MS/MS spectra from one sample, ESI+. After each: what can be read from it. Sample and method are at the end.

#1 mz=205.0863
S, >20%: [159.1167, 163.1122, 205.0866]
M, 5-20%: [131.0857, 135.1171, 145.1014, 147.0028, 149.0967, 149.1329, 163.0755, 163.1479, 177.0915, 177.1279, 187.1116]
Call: Tentative composition C12H13O3+. This scan alone may not settle the call. Observed at 949 s.

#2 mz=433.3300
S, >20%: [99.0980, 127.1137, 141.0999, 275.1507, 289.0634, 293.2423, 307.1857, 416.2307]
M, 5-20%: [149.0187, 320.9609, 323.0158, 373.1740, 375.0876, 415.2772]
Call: Tentative composition C27H45O4+. This scan alone may not settle the call. Much of the strong signal is not assigned to this ion. Observed at 952 s.

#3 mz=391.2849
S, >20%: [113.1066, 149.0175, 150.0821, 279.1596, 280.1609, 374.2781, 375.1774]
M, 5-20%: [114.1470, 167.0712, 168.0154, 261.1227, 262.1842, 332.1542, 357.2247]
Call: Tentative composition C24H39O4+. Much of the strong signal is not assigned to this ion. Observed at 956 s.

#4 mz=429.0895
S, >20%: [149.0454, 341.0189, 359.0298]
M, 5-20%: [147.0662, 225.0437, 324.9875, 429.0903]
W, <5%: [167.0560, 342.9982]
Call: Reads as siloxane background ion. Estimated probability 0.95. Observed at 969 s.

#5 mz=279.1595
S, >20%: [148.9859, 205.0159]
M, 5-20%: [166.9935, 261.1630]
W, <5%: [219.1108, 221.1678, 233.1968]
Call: The ion is C16H23O4+. This scan alone may not settle the call. Much of the strong signal is not assigned to this ion. Observed at 972 s.

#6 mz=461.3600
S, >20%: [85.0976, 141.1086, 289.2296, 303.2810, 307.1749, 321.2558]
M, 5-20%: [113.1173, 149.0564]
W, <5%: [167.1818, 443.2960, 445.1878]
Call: Tentative composition C29H49O4+. This scan alone may not settle the call. Much of the strong signal is not assigned to this ion. Observed at 976 s.

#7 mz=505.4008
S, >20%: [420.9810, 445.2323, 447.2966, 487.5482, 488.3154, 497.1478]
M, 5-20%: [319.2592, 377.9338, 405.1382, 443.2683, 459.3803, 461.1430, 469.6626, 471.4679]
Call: Tentative composition C30H53N2O4+. This scan alone may not settle the call. Much of the strong signal is not assigned to this ion. Observed at 986 s.

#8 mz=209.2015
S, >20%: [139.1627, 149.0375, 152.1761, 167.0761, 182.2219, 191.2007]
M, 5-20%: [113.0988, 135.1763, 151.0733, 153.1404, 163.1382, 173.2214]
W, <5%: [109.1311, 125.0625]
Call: Neutral losses: C4H8 to 153.1404. Fragments with one fitting formula: 153.1404 C9H17N2+. Observed at 987 s.

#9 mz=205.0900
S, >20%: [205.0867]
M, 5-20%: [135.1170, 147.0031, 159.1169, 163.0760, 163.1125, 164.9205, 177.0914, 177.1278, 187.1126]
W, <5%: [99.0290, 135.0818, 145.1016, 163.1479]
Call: No annotation. Observed at 990 s.

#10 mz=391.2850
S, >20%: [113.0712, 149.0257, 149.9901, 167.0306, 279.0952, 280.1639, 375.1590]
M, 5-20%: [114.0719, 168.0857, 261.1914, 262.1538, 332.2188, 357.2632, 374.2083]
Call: Tentative composition C24H39O4+. Much of the strong signal is not assigned to this ion. Observed at 993 s.

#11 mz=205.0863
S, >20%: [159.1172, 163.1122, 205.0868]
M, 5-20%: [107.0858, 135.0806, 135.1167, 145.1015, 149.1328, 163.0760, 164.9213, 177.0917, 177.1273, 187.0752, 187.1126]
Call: Tentative composition C12H13O3+. This scan alone may not settle the call. Observed at 1002 s.

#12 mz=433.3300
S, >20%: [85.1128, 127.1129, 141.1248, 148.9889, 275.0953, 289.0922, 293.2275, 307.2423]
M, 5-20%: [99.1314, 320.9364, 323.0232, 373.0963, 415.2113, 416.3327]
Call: Tentative composition C27H45O4+. Much of the strong signal is not assigned to this ion. Observed at 1006 s.

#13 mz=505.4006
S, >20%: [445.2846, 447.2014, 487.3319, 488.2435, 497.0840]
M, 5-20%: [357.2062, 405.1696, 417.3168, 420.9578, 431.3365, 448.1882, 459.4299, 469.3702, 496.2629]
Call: Tentative composition C30H53N2O4+. This scan alone may not settle the call. Much of the strong signal is not assigned to this ion. Observed at 1036 s.

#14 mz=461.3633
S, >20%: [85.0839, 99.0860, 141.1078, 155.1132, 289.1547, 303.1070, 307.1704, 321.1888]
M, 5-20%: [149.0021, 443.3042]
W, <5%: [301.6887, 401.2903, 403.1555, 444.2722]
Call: Tentative composition C29H49O4+. This scan alone may not settle the call. Much of the strong signal is not assigned to this ion. Observed at 1037 s.

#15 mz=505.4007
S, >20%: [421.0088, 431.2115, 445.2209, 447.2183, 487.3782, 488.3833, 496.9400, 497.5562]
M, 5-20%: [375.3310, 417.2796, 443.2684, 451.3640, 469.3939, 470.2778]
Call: Tentative composition C30H53N2O4+. This scan alone may not settle the call. Much of the strong signal is not assigned to this ion. Observed at 1071 s.

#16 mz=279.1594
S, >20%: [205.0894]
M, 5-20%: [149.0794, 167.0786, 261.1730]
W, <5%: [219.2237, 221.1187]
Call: The ion is C16H23O4+. This scan alone may not settle the call. Much of the strong signal is not assigned to this ion. Observed at 1072 s.

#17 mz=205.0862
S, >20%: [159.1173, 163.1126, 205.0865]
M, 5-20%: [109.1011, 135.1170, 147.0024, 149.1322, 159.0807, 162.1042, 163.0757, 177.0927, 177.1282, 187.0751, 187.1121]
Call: Tentative composition C12H13O3+. This scan alone may not settle the call. Observed at 1076 s.

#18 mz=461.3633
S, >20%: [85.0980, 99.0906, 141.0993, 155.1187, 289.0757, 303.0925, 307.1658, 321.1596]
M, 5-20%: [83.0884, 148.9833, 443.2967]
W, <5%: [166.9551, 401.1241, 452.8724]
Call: The ion is C29H49O4+. This scan alone may not settle the call. Much of the strong signal is not assigned to this ion. Observed at 1084 s.

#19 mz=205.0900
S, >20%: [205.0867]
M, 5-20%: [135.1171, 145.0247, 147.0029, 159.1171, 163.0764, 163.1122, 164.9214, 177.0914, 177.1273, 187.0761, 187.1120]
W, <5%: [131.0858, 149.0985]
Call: No confident match or formula. Observed at 1094 s.

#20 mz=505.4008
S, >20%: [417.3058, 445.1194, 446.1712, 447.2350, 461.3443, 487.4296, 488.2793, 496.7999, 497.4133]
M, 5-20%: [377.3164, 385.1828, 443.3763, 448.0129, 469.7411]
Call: Tentative composition C30H53N2O4+. This scan alone may not settle the call. Much of the strong signal is not assigned to this ion. Observed at 1097 s.

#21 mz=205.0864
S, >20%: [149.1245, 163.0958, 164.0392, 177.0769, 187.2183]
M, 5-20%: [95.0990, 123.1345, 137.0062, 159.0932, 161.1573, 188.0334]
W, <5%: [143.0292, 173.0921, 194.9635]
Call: Tentative composition C12H13O3+. This scan alone may not settle the call. Much of the strong signal is not assigned to this ion. Observed at 1104 s.

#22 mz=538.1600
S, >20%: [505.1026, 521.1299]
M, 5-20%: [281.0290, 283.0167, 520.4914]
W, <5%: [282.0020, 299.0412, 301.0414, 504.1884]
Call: Ranked ion formulas (unconfirmed): C24H28NO13+ 0.27; C30H24N3O7+ 0.12. Observed at 1105 s.

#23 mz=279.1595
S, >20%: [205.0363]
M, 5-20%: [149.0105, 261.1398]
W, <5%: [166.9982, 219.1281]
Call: The ion is C16H23O4+. This scan alone may not settle the call. Much of the strong signal is not assigned to this ion. Observed at 1107 s.

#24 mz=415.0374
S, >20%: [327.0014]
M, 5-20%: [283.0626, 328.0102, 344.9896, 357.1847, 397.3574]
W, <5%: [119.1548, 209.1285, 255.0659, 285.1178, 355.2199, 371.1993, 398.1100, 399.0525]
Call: Reads as inorganic or metal-containing ion. This scan alone may not settle the call. Estimated probability 0.78. Observed at 1111 s.

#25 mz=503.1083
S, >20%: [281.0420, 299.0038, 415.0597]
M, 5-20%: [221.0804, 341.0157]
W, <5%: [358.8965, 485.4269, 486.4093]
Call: Probably not a sample metabolite as such: nickel adduct ion, NiC15H31N3O10S+. Estimated probability 0.58. Observed at 1113 s.

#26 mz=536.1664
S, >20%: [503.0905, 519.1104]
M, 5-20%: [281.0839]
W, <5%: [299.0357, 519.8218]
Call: Reads as siloxane background ion. This scan alone may not settle the call. Estimated probability 0.93. Observed at 1115 s.

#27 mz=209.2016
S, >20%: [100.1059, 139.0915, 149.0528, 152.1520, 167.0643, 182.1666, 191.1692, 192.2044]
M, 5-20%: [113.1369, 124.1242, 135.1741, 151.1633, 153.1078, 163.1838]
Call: The ion is C13H25N2+. This scan alone may not settle the call. Observed at 1121 s.

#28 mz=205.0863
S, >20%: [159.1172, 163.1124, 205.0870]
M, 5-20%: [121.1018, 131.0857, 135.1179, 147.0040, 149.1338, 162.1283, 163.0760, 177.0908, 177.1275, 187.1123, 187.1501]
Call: Tentative composition C12H13O3+. This scan alone may not settle the call. Observed at 1124 s.

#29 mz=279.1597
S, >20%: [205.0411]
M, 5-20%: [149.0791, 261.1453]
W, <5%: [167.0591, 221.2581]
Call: Tentative composition C16H23O4+. This scan alone may not settle the call. Much of the strong signal is not assigned to this ion. Observed at 1129 s.

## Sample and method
Acquired on: LTQ Velos ETD
Run type: blank
Method: lipidomics LC-MS/MS positive mode
Study: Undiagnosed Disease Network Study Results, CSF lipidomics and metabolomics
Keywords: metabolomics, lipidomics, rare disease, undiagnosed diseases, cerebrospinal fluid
